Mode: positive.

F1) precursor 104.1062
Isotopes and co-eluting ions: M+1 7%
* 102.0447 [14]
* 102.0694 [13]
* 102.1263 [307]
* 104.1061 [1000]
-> Ion formula probably C5H14NO+. May be an in-source fragment. tR 316 s. CE 6.

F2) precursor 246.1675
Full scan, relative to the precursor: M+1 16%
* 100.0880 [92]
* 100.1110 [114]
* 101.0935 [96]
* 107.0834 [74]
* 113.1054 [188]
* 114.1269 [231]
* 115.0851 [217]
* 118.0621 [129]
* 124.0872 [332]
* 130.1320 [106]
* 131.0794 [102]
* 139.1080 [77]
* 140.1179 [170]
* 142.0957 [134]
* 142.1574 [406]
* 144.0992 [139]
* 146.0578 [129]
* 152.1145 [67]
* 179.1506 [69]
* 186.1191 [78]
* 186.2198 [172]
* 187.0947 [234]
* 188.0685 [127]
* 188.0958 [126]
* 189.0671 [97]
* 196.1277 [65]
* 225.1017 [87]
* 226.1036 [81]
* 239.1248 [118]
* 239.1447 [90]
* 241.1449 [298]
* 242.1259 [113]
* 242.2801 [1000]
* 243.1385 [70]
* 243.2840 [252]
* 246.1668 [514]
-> Precursor loses C3H9N to 187.0947, C5H8O4 to 114.1269, C6H10O4 to 100.1110. Fragments with one fitting formula: 142.1574 C9H20N+, 130.1320 C6H16N3+, 114.1269 C7H16N+, 113.1054 C6H13N2+, 100.1110 C6H14N+. No formula scored well. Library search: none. tR 319 s. CE 17.

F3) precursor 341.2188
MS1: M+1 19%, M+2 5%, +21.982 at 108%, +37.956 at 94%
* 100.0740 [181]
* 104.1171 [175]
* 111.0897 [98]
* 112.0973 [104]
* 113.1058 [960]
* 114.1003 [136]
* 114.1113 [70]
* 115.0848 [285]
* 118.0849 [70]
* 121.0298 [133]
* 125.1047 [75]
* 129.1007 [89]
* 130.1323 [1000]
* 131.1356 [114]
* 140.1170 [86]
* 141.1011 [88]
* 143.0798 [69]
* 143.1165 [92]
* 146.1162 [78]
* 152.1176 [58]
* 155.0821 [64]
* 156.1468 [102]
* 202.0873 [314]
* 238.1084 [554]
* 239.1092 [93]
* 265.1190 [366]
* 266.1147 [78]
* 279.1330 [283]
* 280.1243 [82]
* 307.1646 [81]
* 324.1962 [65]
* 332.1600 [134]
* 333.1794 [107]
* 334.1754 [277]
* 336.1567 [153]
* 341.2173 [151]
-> Fragments with one fitting formula: 143.0798 C6H11N2O2+, 130.1323 C6H16N3+, 118.0849 C5H12NO2+, 115.0848 C5H11N2O+, 113.1058 C6H13N2+, 104.1171 C4H14N3+. No formula scored well. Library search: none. tR 319 s. CE 25.

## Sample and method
Sample origin: Homo sapiens
Mass spectrometer: Agilent 6550 QTOF
Material: follicular fluid
Method: HILIC positive mode
Clinical group: unexplained infertility
Run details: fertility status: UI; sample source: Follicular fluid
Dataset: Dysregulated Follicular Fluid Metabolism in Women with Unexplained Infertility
